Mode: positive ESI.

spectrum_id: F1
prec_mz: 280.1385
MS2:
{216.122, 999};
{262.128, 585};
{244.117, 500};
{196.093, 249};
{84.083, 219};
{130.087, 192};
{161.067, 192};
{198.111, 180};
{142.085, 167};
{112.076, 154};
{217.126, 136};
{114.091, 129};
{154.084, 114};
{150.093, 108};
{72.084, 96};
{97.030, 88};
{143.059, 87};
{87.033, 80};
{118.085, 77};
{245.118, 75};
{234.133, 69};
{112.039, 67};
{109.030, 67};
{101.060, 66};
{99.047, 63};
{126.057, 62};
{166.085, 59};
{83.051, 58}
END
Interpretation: Losses from the precursor: H2O to 262.128, 2 H2O to 244.117, CH2O2 + H2O to 216.122. Ranked ion formulas (unconfirmed): C11H22NO7+, score 0.84. The first would be C11H21NO7 as [M+H]+. Assuming C11H22NO7+: assigned ions: 262.128 C11H20NO6+, 244.117 C11H18NO5+, 234.133 C10H20NO5+, 216.122 C10H18NO4+, 198.111 C10H16NO3+, 130.087 C6H12NO2+, 114.091 C6H12NO+, 112.076 C6H10NO+, 112.039 C5H6NO2+, 101.060 C5H9O2+. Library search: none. RT = 19 s

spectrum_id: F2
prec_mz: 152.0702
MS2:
{110.060, 999} (C6H8NO+ loss of C2H2O);
{93.035, 264};
{92.051, 157};
{109.053, 129};
{65.041, 126};
{152.070, 121} (C8H10NO2+ (precursor));
{93.057, 115} (C6H7N+•);
{111.045, 96};
{111.064, 80};
{121.039, 67};
{82.067, 58};
{94.038, 31};
{134.060, 29};
{80.052, 29};
{83.051, 21}
END
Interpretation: Likely Acetaminophen, CC(=O)Nc1ccc(O)cc1 (C8H9NO2, [M+H]+). This scan alone may not settle the call. Confidence 0.86. RT = 53 s.
Ranked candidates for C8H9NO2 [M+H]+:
  Acetaminophen, CC(=O)Nc1ccc(O)cc1: 0.86
  something else: 0.14

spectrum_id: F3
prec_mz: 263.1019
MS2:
{91.056, 999};
{175.086, 671} (C10H11N2O+ loss of C3H4O3);
{120.081, 355} (C8H10N+);
{130.065, 290} (C9H8N+);
{203.081, 182} (C11H11N2O2+ loss of C2H4O2);
{158.059, 131} (C10H8NO+);
{157.075, 127} (C10H9N2+);
{147.092, 115} (C9H11N2+);
{245.092, 100} (C13H13N2O3+ loss of H2O);
{92.059, 84};
{176.090, 76};
{131.069, 66};
{121.085, 44};
{144.079, 39};
{148.094, 34};
{103.056, 33};
{159.065, 26};
{172.073, 22}
END
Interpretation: Ion formula C13H15N2O4+; adduct and structure open. Class: Carboxylic acids and derivatives. Confidence 1.00. RT = 142 s

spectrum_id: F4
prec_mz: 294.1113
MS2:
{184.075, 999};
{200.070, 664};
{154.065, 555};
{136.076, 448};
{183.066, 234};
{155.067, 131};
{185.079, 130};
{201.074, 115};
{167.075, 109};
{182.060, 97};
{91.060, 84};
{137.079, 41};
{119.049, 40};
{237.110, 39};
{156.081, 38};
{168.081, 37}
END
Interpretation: Ranked ion formulas (unconfirmed): C10H20N3O5S+, score 0.55. The first would be C10H19N3O5S as [M+H]+. Assuming C10H20N3O5S+: fragment formulas: 200.070 C4H14N3O4S+, 184.075 C4H14N3O3S+, 154.065 C3H12N3O2S+, 136.076 C8H10NO+, 119.049 C8H7O+. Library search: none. RT = 143 s

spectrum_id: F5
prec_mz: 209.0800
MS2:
{131.050, 999} (C9H7O+ loss of C2H6O3);
{103.054, 660} (C8H7+);
{123.044, 504};
{149.061, 304};
{104.059, 104};
{120.083, 69};
{105.038, 67};
{132.050, 62};
{145.066, 60};
{117.072, 47};
{105.071, 46}
END
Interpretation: Ion C11H13O4+, likely [M+H]+ of C11H12O4; structure open. Confidence 0.70. RT = 163 s.
Ranked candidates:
  5-(3,4-Dihydroxybenzyl)-4,5-dihydrofuran-2(3H)-one, O=C1CCC(Cc2ccc(O)c(O)c2)O1 as [M+H]+: 0.17
  4-Hydroxy-(3',4'-dihydroxyphenyl)-valeric acid, O=C(O)CCC(O)Cc1ccc(O)c(O)c1 as [M+H-H2O]+: 0.05
  5-[(2,3-dihydroxyphenyl)methyl]oxolan-2-one, O=C1CCC(Cc2cccc(O)c2O)O1 as [M+H]+: 0.03
  something else: 0.75

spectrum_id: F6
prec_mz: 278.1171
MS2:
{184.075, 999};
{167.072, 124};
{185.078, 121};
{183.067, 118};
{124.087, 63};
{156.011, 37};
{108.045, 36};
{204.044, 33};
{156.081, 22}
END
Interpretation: Ranked ion formulas (unconfirmed): C18H16NO2+, score 0.94. The first would be C18H15NO2 as [M+H]+. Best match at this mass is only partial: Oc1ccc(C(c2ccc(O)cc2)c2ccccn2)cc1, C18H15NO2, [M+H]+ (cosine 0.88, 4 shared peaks). RT = 168 s

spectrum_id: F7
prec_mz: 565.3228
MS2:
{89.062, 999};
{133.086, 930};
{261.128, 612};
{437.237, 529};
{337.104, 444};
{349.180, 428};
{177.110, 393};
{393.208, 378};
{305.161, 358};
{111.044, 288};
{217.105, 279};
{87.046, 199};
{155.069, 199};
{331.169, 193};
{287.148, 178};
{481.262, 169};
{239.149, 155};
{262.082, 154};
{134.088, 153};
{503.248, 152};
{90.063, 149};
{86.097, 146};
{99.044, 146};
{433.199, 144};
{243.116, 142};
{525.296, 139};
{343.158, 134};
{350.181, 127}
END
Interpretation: By mass alone: 133.086 C6H13O3+, 111.044 C6H7O2+, 99.044 C5H7O2+, 86.097 C5H12N+. Commonly read as 133.086 (polyethylene glycol unit), though other structures fit. No confident formula. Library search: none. RT = 228 s

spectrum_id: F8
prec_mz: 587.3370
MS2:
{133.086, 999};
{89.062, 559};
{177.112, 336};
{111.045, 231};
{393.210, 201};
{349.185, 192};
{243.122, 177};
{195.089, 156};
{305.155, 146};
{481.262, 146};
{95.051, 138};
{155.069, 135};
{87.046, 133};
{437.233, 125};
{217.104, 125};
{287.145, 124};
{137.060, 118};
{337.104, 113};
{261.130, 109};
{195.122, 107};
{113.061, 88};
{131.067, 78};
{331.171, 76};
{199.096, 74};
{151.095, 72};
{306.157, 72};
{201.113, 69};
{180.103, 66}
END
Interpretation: By mass alone: 133.086 C6H13O3+, 111.045 C6H7O2+. Commonly read as 133.086 (polyethylene glycol unit), though other structures fit. No confident formula. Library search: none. RT = 231 s

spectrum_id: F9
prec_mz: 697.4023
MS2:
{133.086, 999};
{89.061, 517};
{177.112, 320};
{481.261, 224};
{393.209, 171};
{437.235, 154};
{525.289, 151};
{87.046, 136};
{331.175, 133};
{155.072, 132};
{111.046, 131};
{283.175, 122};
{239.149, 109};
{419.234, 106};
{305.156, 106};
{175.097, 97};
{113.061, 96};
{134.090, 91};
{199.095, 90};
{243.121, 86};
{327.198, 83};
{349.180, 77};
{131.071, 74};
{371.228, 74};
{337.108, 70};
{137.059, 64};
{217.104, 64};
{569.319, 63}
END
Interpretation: By mass alone: 133.086 C6H13O3+. Commonly read as 133.086 (polyethylene glycol unit), though other structures fit. No confident formula. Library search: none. RT = 241 s

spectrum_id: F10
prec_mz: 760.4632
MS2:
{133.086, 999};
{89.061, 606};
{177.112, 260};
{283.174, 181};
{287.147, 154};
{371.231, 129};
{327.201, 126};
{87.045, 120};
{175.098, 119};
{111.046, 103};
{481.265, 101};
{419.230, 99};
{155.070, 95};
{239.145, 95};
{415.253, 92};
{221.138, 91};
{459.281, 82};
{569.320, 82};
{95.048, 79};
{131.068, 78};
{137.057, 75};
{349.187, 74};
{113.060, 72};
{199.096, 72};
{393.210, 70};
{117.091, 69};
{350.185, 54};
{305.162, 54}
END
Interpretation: By mass alone: 133.086 C6H13O3+, 117.091 C6H13O2+, 113.060 C6H9O2+. Commonly read as 133.086 (polyethylene glycol unit), though other structures fit. No confident formula. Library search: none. RT = 246 s

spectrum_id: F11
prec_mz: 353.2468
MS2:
{245.152, 999};
{235.147, 979};
{145.100, 948} (C11H13+);
{143.086, 890} (C11H11+);
{185.131, 759};
{157.101, 672} (C12H13+);
{271.169, 588} (C18H23O2+ loss of C6H10);
{297.184, 586} (C20H25O2+ loss of C4H8);
{225.163, 571} (C17H21+);
{209.132, 555} (C16H17+);
{183.116, 539} (C14H15+);
{227.141, 510};
{253.158, 506} (C18H21O+);
{353.246, 443} (C24H33O2+ (precursor));
{335.238, 439} (C24H31O+ loss of H2O);
{317.225, 414} (C24H29+ loss of 2 H2O);
{199.146, 390};
{169.101, 371} (C13H13+);
{171.116, 351} (C13H15+);
{285.183, 326};
{170.108, 248} (C13H14+•);
{210.139, 241} (C16H18+•);
{196.124, 222} (C15H16+•);
{211.144, 203};
{197.131, 197} (C15H17+);
{236.150, 196};
{272.171, 187};
{283.168, 165} (C19H23O2+ loss of C5H10)
END
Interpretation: Ion formula C24H33O2+; adduct and structure open. Class: Steroids and steroid derivatives. May be an in-source fragment. Confidence 1.00. RT = 294 s

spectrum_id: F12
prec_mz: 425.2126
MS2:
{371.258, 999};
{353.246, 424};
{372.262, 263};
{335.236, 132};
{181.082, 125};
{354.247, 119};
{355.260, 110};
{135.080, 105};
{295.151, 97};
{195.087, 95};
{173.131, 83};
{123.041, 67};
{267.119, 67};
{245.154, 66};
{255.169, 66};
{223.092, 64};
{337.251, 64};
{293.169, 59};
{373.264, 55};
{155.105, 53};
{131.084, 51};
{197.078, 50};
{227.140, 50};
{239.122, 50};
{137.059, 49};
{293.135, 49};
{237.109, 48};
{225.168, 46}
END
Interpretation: Ion formula probably C20H34NaO8+. The call may need more than this one scan. Some main peaks are unassigned, so the spectrum may be mixed. RT = 311 s

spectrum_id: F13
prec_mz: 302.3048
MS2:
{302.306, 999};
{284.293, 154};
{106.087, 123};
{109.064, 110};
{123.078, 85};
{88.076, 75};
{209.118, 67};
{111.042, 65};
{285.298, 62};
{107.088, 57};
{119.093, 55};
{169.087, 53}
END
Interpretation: Ion formula C18H40NO2+; adduct and structure open. RT = 350 s

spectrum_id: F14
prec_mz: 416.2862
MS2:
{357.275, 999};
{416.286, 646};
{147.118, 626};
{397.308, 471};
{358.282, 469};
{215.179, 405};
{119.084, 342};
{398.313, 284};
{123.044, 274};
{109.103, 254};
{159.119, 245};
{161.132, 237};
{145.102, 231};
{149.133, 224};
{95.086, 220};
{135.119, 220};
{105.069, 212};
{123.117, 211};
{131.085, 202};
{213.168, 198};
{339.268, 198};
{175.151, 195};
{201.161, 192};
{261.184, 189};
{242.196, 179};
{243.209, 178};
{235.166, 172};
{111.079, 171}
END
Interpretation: Ion formula probably C24H40NaO4+. What was isolated is the M+1 isotope of that ion. RT = 364 s

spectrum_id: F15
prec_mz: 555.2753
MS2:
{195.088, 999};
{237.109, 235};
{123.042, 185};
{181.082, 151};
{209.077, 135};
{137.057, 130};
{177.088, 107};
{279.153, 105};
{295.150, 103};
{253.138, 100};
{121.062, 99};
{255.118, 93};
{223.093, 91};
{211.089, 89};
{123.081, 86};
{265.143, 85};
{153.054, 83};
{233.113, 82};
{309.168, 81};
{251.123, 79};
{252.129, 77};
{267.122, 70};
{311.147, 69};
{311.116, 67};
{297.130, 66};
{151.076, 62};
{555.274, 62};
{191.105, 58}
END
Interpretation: By mass alone: 123.081 C8H11O+. No confident formula. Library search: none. RT = 391 s

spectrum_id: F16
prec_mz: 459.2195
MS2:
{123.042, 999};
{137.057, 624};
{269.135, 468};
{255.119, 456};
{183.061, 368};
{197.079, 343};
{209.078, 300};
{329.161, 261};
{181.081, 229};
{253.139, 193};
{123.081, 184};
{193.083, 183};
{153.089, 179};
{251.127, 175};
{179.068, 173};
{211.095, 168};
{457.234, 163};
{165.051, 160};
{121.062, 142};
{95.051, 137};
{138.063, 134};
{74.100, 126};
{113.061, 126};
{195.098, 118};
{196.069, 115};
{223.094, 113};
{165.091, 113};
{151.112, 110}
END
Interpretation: By mass alone: 151.112 C10H15O+. No confident formula. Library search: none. RT = 596 s

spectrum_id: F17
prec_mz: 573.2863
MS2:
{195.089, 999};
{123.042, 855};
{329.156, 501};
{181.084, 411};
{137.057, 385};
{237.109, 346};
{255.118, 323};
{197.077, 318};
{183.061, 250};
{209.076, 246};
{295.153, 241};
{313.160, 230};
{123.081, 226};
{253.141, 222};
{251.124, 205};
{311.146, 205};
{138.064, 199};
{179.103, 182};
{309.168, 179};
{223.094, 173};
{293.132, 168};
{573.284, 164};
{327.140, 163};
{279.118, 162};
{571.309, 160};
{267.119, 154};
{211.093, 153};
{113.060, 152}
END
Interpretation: By mass alone: 123.081 C8H11O+, 113.060 C6H9O2+. No confident formula. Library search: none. RT = 616 s

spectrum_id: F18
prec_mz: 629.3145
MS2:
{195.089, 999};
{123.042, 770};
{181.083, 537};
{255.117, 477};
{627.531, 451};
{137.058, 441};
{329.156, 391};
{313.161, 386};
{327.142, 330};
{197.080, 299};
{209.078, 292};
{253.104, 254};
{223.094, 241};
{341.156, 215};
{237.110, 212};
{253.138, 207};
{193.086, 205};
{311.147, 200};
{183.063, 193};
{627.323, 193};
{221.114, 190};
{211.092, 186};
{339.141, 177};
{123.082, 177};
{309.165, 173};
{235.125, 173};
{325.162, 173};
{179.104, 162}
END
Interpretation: No confident formula. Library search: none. RT = 620 s

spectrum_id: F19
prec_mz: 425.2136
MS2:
{123.042, 999};
{237.108, 852};
{295.152, 577} (C14H24NaO5+);
{181.084, 566} (C8H14NaO3+);
{235.130, 522} (C12H20NaO3+);
{193.083, 393} (C9H14NaO3+);
{223.092, 385};
{195.096, 377};
{121.064, 333} (C8H9O+);
{251.123, 274};
{179.102, 260};
{183.063, 256} (C7H12NaO4+);
{209.076, 248};
{423.236, 212};
{425.216, 211} (C20H34NaO8+ (precursor));
{423.195, 209};
{179.067, 201} (C8H12NaO3+);
{255.119, 189} (C11H20NaO5+);
{137.057, 182} (C6H10NaO2+);
{177.090, 170} (C11H13O2+);
{163.074, 160} (C10H11O2+);
{238.112, 157};
{293.135, 156} (C14H22NaO5+);
{235.093, 149};
{205.081, 145};
{279.151, 144};
{221.111, 132};
{253.101, 128}
END
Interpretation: Ion C20H34NaO8+, likely [M+Na]+ of C20H34O8; structure open. Confidence 0.89. RT = 658 s

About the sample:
Source: Homo sapiens
Mass spectrometer: maXis
Preparation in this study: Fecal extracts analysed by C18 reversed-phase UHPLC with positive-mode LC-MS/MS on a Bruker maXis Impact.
Treatment: baseline before ketone supplementation
Time: baseline
Material: feces
Method: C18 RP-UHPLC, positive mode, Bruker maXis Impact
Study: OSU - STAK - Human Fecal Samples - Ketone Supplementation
Keywords: fecal, ketone, human
Repository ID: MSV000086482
